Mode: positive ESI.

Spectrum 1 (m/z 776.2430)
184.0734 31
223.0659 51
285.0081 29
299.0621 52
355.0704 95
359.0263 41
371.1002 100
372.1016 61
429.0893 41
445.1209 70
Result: Likely siloxane background ion. A better scan would help confirm this. Confidence 0.93. It comes off at 8.7 min.

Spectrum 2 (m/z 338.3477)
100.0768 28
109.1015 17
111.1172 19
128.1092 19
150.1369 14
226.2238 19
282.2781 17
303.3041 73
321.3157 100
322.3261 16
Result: Tentatively the lipid FA 22:1 amide (C22H43NO, [M+H]+). A better scan would help confirm this. Confidence 0.52. It comes off at 8.2 min.
Peaks: 100.0768 = C5H10NO+; 109.1015 = C8H13+; 111.1172 = C8H15+; 128.1092 = C7H14NO+; 282.2781 = C18H36NO+; 303.3041 = C22H39+; 321.3157 = C22H41O+

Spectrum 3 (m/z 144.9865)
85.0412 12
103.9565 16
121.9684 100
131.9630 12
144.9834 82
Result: Likely inorganic or metal-containing ion. A better scan would help confirm this. Confidence 0.77. It comes off at 8.6 min.

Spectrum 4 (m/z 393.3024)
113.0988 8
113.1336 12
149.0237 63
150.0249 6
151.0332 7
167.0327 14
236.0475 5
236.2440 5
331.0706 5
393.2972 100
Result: The ion is C22H42NaO4+. This ion alone may not settle the call. It comes off at 8.1 min.

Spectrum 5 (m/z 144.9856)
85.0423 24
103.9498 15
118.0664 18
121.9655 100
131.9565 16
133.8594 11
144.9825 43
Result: Ion formula probably C5H2N2NaS+. A better scan would help confirm this. Much of the strong signal is not assigned to this ion. It comes off at 8.2 min.

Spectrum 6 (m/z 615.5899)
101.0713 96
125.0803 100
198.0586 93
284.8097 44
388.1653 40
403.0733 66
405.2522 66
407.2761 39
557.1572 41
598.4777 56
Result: Ion formula probably C38H76N2NaO2+. This ion alone may not settle the call. It comes off at 8.9 min.

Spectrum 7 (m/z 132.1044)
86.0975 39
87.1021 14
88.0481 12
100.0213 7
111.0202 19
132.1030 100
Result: Ion formula probably C6H14NO2+. A better scan would help confirm this. It comes off at 9.1 min.

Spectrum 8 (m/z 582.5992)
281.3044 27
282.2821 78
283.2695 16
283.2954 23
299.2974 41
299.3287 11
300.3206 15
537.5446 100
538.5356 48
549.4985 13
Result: Tentatively N-[2-(hexadecanoylamino)ethyl]octadecanamide, CCCCCCCCCCCCCCCCCC(=O)NCCNC(=O)CCCCCCCCCCCCCCC or a related isomer (C36H72N2O2, [M+NH4]+). A better scan would help confirm this. Confidence 0.67. It comes off at 8.6 min.
Peaks: 282.2821 = C18H36NO+; 299.2974 = C19H39O2+; 538.5356 = C33H68N3O2+
Possible structures for C36H72N2O2 [M+NH4]+ (probability): N-[2-(hexadecanoylamino)ethyl]octadecanamide, CCCCCCCCCCCCCCCCCC(=O)NCCNC(=O)CCCCCCCCCCCCCCC (0.67); not listed (0.33)

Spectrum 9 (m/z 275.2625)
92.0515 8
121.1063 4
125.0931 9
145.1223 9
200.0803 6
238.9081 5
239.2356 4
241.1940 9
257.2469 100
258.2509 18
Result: Ion C16H35O3+, likely [M+H]+ of C16H34O3; structure open. Confidence 0.73. It comes off at 7.4 min.
Peaks: 145.1223 = C8H17O2+; 239.2356 = C16H31O+; 257.2469 = C16H33O2+

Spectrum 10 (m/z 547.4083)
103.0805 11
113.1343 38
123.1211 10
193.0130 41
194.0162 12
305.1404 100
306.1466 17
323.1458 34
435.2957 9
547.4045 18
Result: Ion C33H55O6+, likely [M+H]+ of C33H54O6; structure open. Class: Benzene and substituted derivatives. Confidence 0.75. It comes off at 9.3 min.
Peaks: 113.1343 = C8H17+; 193.0130 = C9H5O5+; 305.1404 = C17H21O5+; 547.4045 = C33H55O6+ (precursor)
Possible structures for C33H54O6 [M+H]+ (probability): Tris(2-ethylhexyl)trimellitate, CCCCC(CC)COC(=O)c1ccc(C(=O)OCC(CC)CCCC)c(C(=O)OCC(CC)CCCC)c1 (0.22); trioctyl benzene-1,2,4-tricarboxylate, CCCCCCCCOC(=O)c1ccc(C(=O)OCCCCCCCC)c(C(=O)OCCCCCCCC)c1 (0.18); tris(2-methylheptyl) benzene-1,2,4-tricarboxylate, CCCCCC(C)COC(=O)c1ccc(C(=O)OCC(C)CCCCC)c(C(=O)OCC(C)CCCCC)c1 (0.16); CCCCCC(C)COC(=O)c1ccc(C(=O)OCCC(C)CCCC)c(C(=O)OCCCCC(C)CC)c1 (0.04); not listed (0.40)

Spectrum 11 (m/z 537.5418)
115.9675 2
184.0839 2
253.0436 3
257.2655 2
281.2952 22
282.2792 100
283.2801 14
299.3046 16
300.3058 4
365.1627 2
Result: Tentatively N-[2-(hexadecanoylamino)ethyl]hexadecanamide, CCCCCCCCCCCCCCCC(=O)NCCNC(=O)CCCCCCCCCCCCCCC or a related isomer (C34H68N2O2, [M+H]+). Class: Fatty Acyls. Confidence 0.66. It comes off at 8.5 min.
Peaks: 281.2952 = C18H37N2+; 282.2792 = C18H36NO+; 299.3046 = C18H39N2O+
Possible structures for C34H68N2O2 [M+H]+ (probability): N-[2-(hexadecanoylamino)ethyl]hexadecanamide, CCCCCCCCCCCCCCCC(=O)NCCNC(=O)CCCCCCCCCCCCCCC (0.66); not listed (0.34)

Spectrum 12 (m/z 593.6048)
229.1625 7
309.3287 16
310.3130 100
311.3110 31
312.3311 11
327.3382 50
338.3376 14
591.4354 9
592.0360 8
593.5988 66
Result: Ion formula probably C38H77N2O2+. A better scan would help confirm this. Confidence 0.72. It comes off at 8.8 min.
Peaks: 309.3287 = C20H41N2+; 310.3130 = C20H40NO+; 327.3382 = C20H43N2O+; 593.5988 = C38H77N2O2+ (precursor)
Possible structures for C38H76N2O2 [M+H]+ (probability): CCCCCCCCCCCCCCCCCC(=O)NCCNC(=O)CCCCCCCCCCCCCCCCC (0.24); CC(C)CCCCCCCCCCCCCCC(=O)NCCNC(=O)CCCCCCCCCCCCCCC(C)C (0.09); not listed (0.67)

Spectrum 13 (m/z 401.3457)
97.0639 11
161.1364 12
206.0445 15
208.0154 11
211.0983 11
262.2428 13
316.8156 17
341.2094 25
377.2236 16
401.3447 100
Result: Ion formula probably C27H45O2+. A better scan would help confirm this. Much of the strong signal is not assigned to this ion. It comes off at 7.9 min.

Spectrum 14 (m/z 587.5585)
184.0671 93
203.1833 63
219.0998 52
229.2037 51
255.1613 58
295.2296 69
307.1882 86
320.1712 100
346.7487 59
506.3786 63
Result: The ion is C36H72N2NaO2+. This ion alone may not settle the call. It comes off at 7.7 min.

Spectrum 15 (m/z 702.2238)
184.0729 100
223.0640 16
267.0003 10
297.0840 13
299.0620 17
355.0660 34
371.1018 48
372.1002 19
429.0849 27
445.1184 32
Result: Likely siloxane background ion. A better scan would help confirm this. Confidence 0.92. It comes off at 8.3 min.

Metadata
Organism or sample type: Homo sapiens
MS platform: maXis
Study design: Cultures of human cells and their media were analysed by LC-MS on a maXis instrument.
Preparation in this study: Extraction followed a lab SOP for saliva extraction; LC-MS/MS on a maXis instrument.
This injection: material: cell culture; method: maXis
Title: Human cell cultures
